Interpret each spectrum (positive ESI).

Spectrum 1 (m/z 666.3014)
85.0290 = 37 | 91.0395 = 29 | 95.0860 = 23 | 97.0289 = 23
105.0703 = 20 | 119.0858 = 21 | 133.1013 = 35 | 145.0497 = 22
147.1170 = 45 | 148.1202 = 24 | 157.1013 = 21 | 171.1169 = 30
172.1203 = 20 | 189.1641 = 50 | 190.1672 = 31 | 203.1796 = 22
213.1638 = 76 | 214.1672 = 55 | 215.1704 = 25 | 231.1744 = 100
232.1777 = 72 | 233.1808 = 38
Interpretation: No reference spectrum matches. Formula: undetermined. Low-mass fragments fit 171.1169 C13H15+, 157.1013 C12H13+, 147.1170 C11H15+, 145.0497 C6H9O4+, 133.1013 C10H13+, 119.0858 C9H11+, 105.0703 C8H9+, 97.0289 C5H5O2+, 95.0860 C7H11+, 91.0395 C3H7O3+, 85.0290 C4H5O2+. Retention time: 8.7 min.

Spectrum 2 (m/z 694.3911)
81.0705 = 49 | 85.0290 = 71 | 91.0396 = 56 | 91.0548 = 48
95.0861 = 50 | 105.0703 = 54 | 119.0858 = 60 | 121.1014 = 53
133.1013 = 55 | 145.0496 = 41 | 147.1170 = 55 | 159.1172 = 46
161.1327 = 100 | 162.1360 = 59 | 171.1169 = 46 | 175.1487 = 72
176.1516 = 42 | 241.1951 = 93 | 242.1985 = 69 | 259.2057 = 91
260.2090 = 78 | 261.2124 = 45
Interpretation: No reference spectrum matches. Formula: undetermined. Low-mass fragments fit 171.1169 C13H15+, 161.1327 C12H17+, 159.1172 C12H15+, 147.1170 C11H15+, 145.0496 C6H9O4+, 133.1013 C10H13+, 121.1014 C9H13+, 119.0858 C9H11+, 105.0703 C8H9+, 95.0861 C7H11+, 91.0548 C7H7+, 91.0396 C3H7O3+, 85.0290 C4H5O2+, 81.0705 C6H9+. Commonly read as 91.0548 (benzyl or tropylium), though other structures fit. Retention time: 9.4 min.

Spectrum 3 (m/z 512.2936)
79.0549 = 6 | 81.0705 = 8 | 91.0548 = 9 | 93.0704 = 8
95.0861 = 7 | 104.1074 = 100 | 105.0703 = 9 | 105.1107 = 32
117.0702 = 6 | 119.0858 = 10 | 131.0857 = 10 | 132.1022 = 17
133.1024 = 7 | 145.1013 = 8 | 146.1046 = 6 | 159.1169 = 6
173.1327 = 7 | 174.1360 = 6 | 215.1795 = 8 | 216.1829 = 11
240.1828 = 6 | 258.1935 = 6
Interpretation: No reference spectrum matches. Formula: undetermined. Low-mass fragments fit 173.1327 C13H17+, 159.1169 C12H15+, 145.1013 C11H13+, 132.1022 C6H14NO2+, 131.0857 C10H11+, 119.0858 C9H11+, 117.0702 C9H9+, 105.0703 C8H9+, 104.1074 C5H14NO+, 95.0861 C7H11+, 93.0704 C7H9+, 91.0548 C7H7+, 81.0705 C6H9+. Commonly read as 104.1074 (choline), though other structures fit. Retention time: 9.7 min.

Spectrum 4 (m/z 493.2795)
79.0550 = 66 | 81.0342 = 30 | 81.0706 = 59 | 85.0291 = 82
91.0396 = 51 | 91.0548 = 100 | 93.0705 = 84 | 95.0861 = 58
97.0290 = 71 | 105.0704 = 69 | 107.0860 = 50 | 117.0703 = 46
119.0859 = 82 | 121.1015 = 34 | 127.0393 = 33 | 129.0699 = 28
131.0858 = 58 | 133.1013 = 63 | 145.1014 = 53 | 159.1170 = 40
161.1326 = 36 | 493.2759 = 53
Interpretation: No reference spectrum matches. Ranked ion formulas (unconfirmed): C27H41O8+ 0.82. Assuming C27H41O8+: fragment formulas: 161.1326 C12H17+, 159.1170 C12H15+, 145.1014 C11H13+, 133.1013 C10H13+, 131.0858 C10H11+, 129.0699 C10H9+, 127.0393 C6H7O3+, 121.1015 C9H13+, 119.0859 C9H11+, 117.0703 C9H9+, 107.0860 C8H11+, 105.0704 C8H9+, 97.0290 C5H5O2+, 95.0861 C7H11+, 93.0705 C7H9+, 91.0548 C7H7+, 91.0396 C3H7O3+, 85.0291 C4H5O2+, 81.0706 C6H9+, 81.0342 C5H5O+, 79.0550 C6H7+. Retention time: 9.8 min.

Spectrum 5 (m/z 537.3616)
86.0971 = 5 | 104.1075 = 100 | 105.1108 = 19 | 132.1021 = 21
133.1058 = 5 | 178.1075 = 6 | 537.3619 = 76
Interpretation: [M+H]+ of C30H49NO7; a weak lead is LDGCC 20:5, CCC=CCC=CCC=CCC=CCC=CCCCC(=O)OCC(O)COC(OCC[N+](C)(C)C)C(=O)[O-] or something close to it. What was isolated is the M+1 isotope of that ion. Retention time: 9.9 min.

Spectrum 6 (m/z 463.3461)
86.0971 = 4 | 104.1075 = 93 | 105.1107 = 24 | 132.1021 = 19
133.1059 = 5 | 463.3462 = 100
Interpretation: [M+H]+ of C24H47NO7; a weak lead is LDGCC 14:0, CCCCCCCCCCCCCC(=O)OCC(O)COC(OCC[N+](C)(C)C)C(=O)[O-] or something close to it. What was isolated is the M+1 isotope of that ion. Retention time: 9.9 min.

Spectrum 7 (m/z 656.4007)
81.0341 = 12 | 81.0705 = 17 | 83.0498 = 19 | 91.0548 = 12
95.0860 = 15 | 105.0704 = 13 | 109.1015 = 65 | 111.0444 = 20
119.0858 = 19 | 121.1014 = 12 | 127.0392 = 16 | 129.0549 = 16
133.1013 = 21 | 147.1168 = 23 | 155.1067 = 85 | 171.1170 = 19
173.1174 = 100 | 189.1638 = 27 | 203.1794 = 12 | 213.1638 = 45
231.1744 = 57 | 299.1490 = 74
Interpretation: Likely formula C34H54O11 ([M+NH4]+, ion C34H58NO11+). Retention time: 10.2 min.
Fragment ions: m/z 299.1490 C15H23O6+ | m/z 231.1744 C16H23O+ | m/z 213.1638 C16H21+ | m/z 203.1794 C15H23+ | m/z 189.1638 C14H21+ | m/z 173.1174 C9H17O3+ | m/z 171.1170 C13H15+ | m/z 155.1067 C9H15O2+ | m/z 147.1168 C11H15+ | m/z 133.1013 C10H13+ | m/z 129.0549 C6H9O3+ | m/z 127.0392 C6H7O3+ | m/z 121.1014 C9H13+ | m/z 119.0858 C9H11+ | m/z 111.0444 C6H7O2+ | m/z 109.1015 C8H13+ | m/z 105.0704 C8H9+ | m/z 95.0860 C7H11+ | m/z 91.0548 C7H7+ | m/z 83.0498 C5H7O+ | m/z 81.0705 C6H9+ | m/z 81.0341 C5H5O+

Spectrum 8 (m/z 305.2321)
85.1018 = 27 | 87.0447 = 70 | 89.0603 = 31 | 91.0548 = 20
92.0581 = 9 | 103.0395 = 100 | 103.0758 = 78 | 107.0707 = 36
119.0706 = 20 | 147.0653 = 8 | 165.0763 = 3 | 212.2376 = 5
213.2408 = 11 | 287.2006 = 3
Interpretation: Best ion formula, uncertain: C16H33O5+. Retention time: 10.3 min.
Ranked candidates for C16H32O5 [M+H]+: 2-[2-(2-decoxyethoxy)ethoxy]acetic acid, CCCCCCCCCCOCCOCCOCC(=O)O (in silico), p=0.15 | none of these, p=0.85
Fragment ions: m/z 147.0653 C6H11O4+ | m/z 119.0706 C5H11O3+ | m/z 107.0707 C4H11O3+ | m/z 103.0758 C5H11O2+ | m/z 103.0395 C4H7O3+ | m/z 91.0548 C7H7+ | m/z 89.0603 C4H9O2+ | m/z 87.0447 C4H7O2+ | m/z 85.1018 C6H13+

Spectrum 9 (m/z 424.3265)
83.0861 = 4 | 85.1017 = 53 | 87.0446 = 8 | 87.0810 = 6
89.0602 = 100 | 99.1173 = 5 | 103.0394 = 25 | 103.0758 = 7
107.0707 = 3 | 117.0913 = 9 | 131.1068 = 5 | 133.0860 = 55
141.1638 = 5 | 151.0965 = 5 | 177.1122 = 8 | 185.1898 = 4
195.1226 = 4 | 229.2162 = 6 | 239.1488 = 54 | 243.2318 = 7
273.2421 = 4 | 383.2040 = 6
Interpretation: [M+NH4]+ of C21H42O7; a weak lead is CCCCCCCCCCCOCCOCCOCCOCCOCC(=O)O or something close to it. Class: Carboxylic acids and derivatives. Retention time: 10.6 min.
Ranked candidates for C21H42O7 [M+NH4]+: CCCCCCCCCCCOCCOCCOCCOCCOCC(=O)O, p=0.34 | CCCCCCCCCCCOC(=O)COCCOCCOCCOCCO (in silico), p=0.03 | none of these, p=0.63
Fragment ions: m/z 273.2421 C16H33O3+ | m/z 243.2318 C15H31O2+ | m/z 239.1488 C10H23O6+ | m/z 229.2162 C14H29O2+ | m/z 185.1898 C12H25O+ | m/z 177.1122 C8H17O4+ | m/z 151.0965 C6H15O4+ | m/z 141.1638 C10H21+ | m/z 133.0860 C6H13O3+ | m/z 131.1068 C7H15O2+ | m/z 117.0913 C6H13O2+ | m/z 103.0758 C5H11O2+ | m/z 103.0394 C4H7O3+ | m/z 99.1173 C7H15+ | m/z 89.0602 C4H9O2+ | m/z 87.0810 C5H11O+ | m/z 87.0446 C4H7O2+ | m/z 85.1017 C6H13+

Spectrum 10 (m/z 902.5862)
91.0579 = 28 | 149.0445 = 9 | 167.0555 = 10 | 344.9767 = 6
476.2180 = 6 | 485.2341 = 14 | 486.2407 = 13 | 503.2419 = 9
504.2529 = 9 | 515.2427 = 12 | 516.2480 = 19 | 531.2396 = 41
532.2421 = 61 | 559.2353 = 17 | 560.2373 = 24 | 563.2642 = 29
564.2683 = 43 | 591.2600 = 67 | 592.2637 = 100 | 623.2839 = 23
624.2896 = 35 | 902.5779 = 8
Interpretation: Best ion formula, uncertain: C56H77N4O6+. What was isolated is the M+1 isotope of that ion. Retention time: 11.2 min.

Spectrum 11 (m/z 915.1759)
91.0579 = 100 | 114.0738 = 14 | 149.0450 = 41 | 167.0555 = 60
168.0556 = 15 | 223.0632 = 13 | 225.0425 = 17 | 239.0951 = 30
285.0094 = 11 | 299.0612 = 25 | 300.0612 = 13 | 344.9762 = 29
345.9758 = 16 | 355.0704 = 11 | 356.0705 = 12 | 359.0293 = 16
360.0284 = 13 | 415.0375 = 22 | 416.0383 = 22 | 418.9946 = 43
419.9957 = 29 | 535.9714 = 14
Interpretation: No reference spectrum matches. Formula: undetermined. Low-mass fragments fit 168.0556 C10H6N3+, 149.0450 C5H9O5+. Retention time: 11.4 min.

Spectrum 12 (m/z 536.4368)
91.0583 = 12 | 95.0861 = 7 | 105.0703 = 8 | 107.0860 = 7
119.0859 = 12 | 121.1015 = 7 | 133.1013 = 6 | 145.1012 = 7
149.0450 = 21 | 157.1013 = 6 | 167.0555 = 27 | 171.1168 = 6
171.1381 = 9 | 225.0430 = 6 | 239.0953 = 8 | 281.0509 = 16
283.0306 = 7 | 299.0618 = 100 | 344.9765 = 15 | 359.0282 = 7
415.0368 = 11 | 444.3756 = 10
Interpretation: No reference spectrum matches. Formula: undetermined. Low-mass fragments fit 171.1381 C10H19O2+, 171.1168 C13H15+, 157.1013 C12H13+, 149.0450 C5H9O5+, 145.1012 C11H13+, 133.1013 C10H13+, 121.1015 C9H13+, 119.0859 C9H11+, 107.0860 C8H11+, 105.0703 C8H9+, 95.0861 C7H11+. Retention time: 11.4 min.

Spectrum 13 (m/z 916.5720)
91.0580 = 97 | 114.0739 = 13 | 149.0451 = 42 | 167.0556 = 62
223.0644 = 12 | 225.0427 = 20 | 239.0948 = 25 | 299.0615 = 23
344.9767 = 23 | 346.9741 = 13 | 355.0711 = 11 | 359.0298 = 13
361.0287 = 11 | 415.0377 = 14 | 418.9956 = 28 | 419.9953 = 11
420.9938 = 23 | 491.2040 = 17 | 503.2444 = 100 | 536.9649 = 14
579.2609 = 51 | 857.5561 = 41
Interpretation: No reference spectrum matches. Formula: undetermined. Low-mass fragments fit 149.0451 C5H9O5+. Retention time: 11.5 min.

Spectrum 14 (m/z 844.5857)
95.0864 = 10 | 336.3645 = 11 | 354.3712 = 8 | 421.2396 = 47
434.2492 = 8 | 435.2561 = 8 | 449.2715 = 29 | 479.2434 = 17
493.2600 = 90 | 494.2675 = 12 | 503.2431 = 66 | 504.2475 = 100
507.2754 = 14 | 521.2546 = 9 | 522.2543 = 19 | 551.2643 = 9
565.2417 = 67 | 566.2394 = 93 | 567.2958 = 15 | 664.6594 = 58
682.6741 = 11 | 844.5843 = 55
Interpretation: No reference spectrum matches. Formula: undetermined. Retention time: 12.2 min.

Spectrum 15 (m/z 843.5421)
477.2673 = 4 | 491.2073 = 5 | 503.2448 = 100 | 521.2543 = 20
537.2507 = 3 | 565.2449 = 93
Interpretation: Likely formula C53H70N4O5 ([M+H]+, ion C53H71N4O5+). Class: Tetrapyrroles and derivatives. Retention time: 12.5 min.
Ranked candidates for C53H70N4O5 [M+H]+: Aristophyll-C, C=Cc1c(C)c2cc3nc(c4c5[nH]c(cc6nc(cc1[nH]2)C(C)=C6CC)c(C)c5C(=O)OC4=O)C(CCC(=O)OCC=C(C)CCCC(C)CCCC(C)CCCC(C)C)C3C, p=0.39 | C=CC1=C(C)c2cc3[nH]c(c4c5[nH]c(cc6nc(cc1n2)C(C)=C6CC)c(C)c5C(=O)OC4=O)C(CCC(=O)OCC(C)=CCCC(C)CCCC(C)CCCC(C)CC)C3C, p=0.05 | none of these, p=0.56
Fragment ions: m/z 565.2449 C33H33N4O5+ | m/z 503.2448 C32H31N4O2+

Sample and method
Source given for the study: environmental samples
Mass spectrometer: Q Exactive
Preparation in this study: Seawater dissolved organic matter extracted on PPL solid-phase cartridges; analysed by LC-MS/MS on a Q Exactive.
Sample: material: seawater dissolved organic matter (PPL extract); setting: coastal survey (SMART); extract: PPL solid phase extraction
Data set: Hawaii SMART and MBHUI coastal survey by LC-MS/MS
